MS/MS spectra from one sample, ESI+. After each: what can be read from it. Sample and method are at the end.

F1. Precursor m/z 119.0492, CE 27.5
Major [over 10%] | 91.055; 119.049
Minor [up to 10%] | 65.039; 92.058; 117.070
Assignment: Composition C8H7O+; not identified further. (p = 1.00).
Assigned peaks: m/z 119.049 precursor; m/z 91.055 C7H7+ (CO lost); m/z 65.039 C5H5+ (C3H2O lost)
Candidates, with the chance of each: Phenylacetic acid, O=C(O)Cc1ccccc1 as [M+H-H2O]+ (30%); 4-ethenylidenecyclohexa-2,5-dien-1-one, C=C=C1C=CC(=O)C=C1 as [M+H]+ (4%); other (66%)

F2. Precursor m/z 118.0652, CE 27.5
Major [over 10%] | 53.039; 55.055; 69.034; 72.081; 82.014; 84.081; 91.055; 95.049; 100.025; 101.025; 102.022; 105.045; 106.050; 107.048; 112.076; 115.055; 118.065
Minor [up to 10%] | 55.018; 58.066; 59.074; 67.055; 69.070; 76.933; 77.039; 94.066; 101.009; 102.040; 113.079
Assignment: Best ion formula, uncertain: C8H8N+. The call may need more than this one scan. Some main peaks are unassigned, so the spectrum may be mixed.

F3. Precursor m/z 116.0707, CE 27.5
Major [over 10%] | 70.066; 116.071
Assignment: Ion C5H10NO2+, likely [M+H]+ of C5H9NO2; structure open. Class: Carboxylic acids and derivatives. (p = 0.78).
Assigned peaks: m/z 116.071 precursor; m/z 70.066 C4H8N+ (CH2O2 lost)
Candidates for C5H9NO2 [M+H]+, with the chance of each: Proline, O=C(O)C1CCCN1 (36%); 2-amino-3-methylbut-3-enoic acid, C=C(C)C(N)C(=O)O (4%); Allylglycine, C=CCC(N)C(=O)O (3%); other (57%)

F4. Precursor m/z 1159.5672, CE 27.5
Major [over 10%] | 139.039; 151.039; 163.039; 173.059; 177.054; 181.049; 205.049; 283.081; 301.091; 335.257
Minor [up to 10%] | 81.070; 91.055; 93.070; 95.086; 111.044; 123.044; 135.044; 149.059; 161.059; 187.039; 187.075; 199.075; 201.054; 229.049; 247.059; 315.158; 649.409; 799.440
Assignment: Fragments with one fitting formula: 139.039 C7H7O3+, 123.044 C7H7O2+, 111.044 C6H7O2+, 95.086 C7H11+, 93.070 C7H9+, 91.055 C7H7+, 81.070 C6H9+.

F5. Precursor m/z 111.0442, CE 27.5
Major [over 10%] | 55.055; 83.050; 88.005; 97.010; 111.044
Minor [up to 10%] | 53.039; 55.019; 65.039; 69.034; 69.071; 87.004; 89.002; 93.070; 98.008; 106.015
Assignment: Ion C6H7O2+, likely [M+H]+ of C6H6O2; structure open.

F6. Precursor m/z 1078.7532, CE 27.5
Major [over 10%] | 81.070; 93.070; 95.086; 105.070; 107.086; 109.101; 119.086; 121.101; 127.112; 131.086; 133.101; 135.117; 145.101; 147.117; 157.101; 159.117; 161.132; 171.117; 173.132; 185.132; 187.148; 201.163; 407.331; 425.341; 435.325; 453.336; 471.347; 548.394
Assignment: Fragments with one fitting formula: 173.132 C13H17+, 171.117 C13H15+, 161.132 C12H17+, 159.117 C12H15+, 157.101 C12H13+, 147.117 C11H15+, 145.101 C11H13+, 135.117 C10H15+, 133.101 C10H13+, 131.086 C10H11+, 127.112 C8H15O+, 121.101 C9H13+, 119.086 C9H11+, 109.101 C8H13+, 107.086 C8H11+, 105.070 C8H9+, 95.086 C7H11+, 93.070 C7H9+, 81.070 C6H9+.

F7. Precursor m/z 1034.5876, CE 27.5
Major [over 10%] | 79.055; 81.034; 81.070; 83.086; 85.029; 91.055; 93.070; 95.050; 95.086; 97.065; 105.070; 107.086; 109.101; 117.070; 119.086; 121.101; 129.070; 131.085; 133.101; 135.117; 145.101; 147.117; 149.096; 157.101; 159.116; 275.201; 349.237; 513.357
Assignment: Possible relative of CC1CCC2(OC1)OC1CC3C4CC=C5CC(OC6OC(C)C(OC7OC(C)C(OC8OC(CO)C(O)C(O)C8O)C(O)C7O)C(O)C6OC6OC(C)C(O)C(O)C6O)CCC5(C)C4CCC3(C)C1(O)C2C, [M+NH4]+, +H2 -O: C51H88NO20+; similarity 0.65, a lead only. Fragments with one fitting formula: 159.116 C12H15+, 157.101 C12H13+, 149.096 C10H13O+, 147.117 C11H15+, 145.101 C11H13+, 135.117 C10H15+, 133.101 C10H13+, 131.085 C10H11+, 129.070 C10H9+, 121.101 C9H13+, 119.086 C9H11+, 117.070 C9H9+, 109.101 C8H13+, 107.086 C8H11+, 105.070 C8H9+, 97.065 C6H9O+, 95.086 C7H11+, 95.050 C6H7O+, 93.070 C7H9+, 91.055 C7H7+, 85.029 C4H5O2+, 83.086 C6H11+, 81.070 C6H9+, 81.034 C5H5O+, 79.055 C6H7+. Often a marker: 91.055 (benzyl or tropylium); isomers are possible.

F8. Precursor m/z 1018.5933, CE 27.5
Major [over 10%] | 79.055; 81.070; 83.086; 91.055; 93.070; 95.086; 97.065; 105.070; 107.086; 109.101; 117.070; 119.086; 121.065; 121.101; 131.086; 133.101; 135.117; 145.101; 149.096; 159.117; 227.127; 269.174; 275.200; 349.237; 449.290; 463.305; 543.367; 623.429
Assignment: Best ion formula, uncertain: C51H88NO19+. (p = 0.56).
Assigned peaks: m/z 463.305 C27H43O6+; m/z 449.290 C26H41O6+; m/z 349.237 C21H33O4+; m/z 275.200 C18H27O2+; m/z 269.174 C15H25O4+; m/z 227.127 C12H19O4+; m/z 159.117 C12H15+; m/z 149.096 C10H13O+; m/z 145.101 C11H13+; m/z 135.117 C10H15+; m/z 133.101 C10H13+; m/z 131.086 C10H11+; m/z 121.101 C9H13+; m/z 121.065 C8H9O+; m/z 119.086 C9H11+; m/z 117.070 C9H9+; m/z 109.101 C8H13+; m/z 107.086 C8H11+; m/z 105.070 C8H9+; m/z 97.065 C6H9O+; m/z 95.086 C7H11+; m/z 93.070 C7H9+; m/z 91.055 C7H7+; m/z 83.086 C6H11+; m/z 81.070 C6H9+; m/z 79.055 C6H7+

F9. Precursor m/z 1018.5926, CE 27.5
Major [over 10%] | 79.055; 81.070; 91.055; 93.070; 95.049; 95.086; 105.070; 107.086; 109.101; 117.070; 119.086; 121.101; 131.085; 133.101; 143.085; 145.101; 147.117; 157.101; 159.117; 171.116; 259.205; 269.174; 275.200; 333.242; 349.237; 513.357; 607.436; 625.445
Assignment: Best ion formula, uncertain: C51H88NO19+. (p = 0.56).
Assigned peaks: m/z 625.445 C39H61O6+; m/z 513.357 C32H49O5+; m/z 349.237 C21H33O4+; m/z 333.242 C21H33O3+; m/z 275.200 C18H27O2+; m/z 269.174 C15H25O4+; m/z 259.205 C18H27O+; m/z 171.116 C13H15+; m/z 159.117 C12H15+; m/z 157.101 C12H13+; m/z 147.117 C11H15+; m/z 145.101 C11H13+; m/z 143.085 C11H11+; m/z 133.101 C10H13+; m/z 131.085 C10H11+; m/z 121.101 C9H13+; m/z 119.086 C9H11+; m/z 117.070 C9H9+; m/z 109.101 C8H13+; m/z 107.086 C8H11+; m/z 105.070 C8H9+; m/z 95.086 C7H11+; m/z 95.049 C6H7O+; m/z 93.070 C7H9+; m/z 91.055 C7H7+; m/z 81.070 C6H9+; m/z 79.055 C6H7+

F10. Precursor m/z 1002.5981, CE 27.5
Major [over 10%] | 79.055; 81.070; 83.086; 85.029; 91.055; 93.070; 95.050; 95.086; 97.029; 97.065; 105.070; 107.086; 109.101; 117.070; 119.086; 121.101; 131.086; 133.101; 135.117; 145.101; 147.117; 159.117; 275.200; 335.257; 349.237; 489.357; 503.373; 609.450
Assignment: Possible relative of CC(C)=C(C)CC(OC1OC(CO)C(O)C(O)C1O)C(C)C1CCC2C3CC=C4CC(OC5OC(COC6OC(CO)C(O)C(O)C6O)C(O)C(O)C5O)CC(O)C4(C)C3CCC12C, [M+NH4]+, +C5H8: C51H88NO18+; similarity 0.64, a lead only. Fragments with one fitting formula: 159.117 C12H15+, 147.117 C11H15+, 145.101 C11H13+, 135.117 C10H15+, 133.101 C10H13+, 131.086 C10H11+, 121.101 C9H13+, 119.086 C9H11+, 117.070 C9H9+, 109.101 C8H13+, 107.086 C8H11+, 105.070 C8H9+, 97.065 C6H9O+, 97.029 C5H5O2+, 95.086 C7H11+, 95.050 C6H7O+, 93.070 C7H9+, 91.055 C7H7+, 85.029 C4H5O2+, 83.086 C6H11+, 81.070 C6H9+, 79.055 C6H7+. Often a marker: 91.055 (benzyl or tropylium); isomers are possible.

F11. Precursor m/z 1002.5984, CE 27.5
Major [over 10%] | 79.055; 81.070; 85.029; 91.055; 93.070; 95.050; 95.086; 97.065; 105.070; 107.086; 109.101; 117.070; 119.086; 121.101; 131.085; 133.101; 135.117; 137.096; 145.101; 147.117; 149.096; 159.117; 275.200; 335.258; 349.237; 489.357; 609.450; 627.462
Assignment: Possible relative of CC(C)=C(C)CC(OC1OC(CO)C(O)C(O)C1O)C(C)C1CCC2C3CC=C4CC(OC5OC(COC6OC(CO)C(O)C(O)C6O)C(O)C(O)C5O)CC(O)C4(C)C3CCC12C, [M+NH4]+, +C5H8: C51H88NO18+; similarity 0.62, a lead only. Fragments with one fitting formula: 159.117 C12H15+, 149.096 C10H13O+, 147.117 C11H15+, 145.101 C11H13+, 137.096 C9H13O+, 135.117 C10H15+, 133.101 C10H13+, 131.085 C10H11+, 121.101 C9H13+, 119.086 C9H11+, 117.070 C9H9+, 109.101 C8H13+, 107.086 C8H11+, 105.070 C8H9+, 97.065 C6H9O+, 95.086 C7H11+, 95.050 C6H7O+, 93.070 C7H9+, 91.055 C7H7+, 85.029 C4H5O2+, 81.070 C6H9+, 79.055 C6H7+. Often a marker: 91.055 (benzyl or tropylium); isomers are possible.
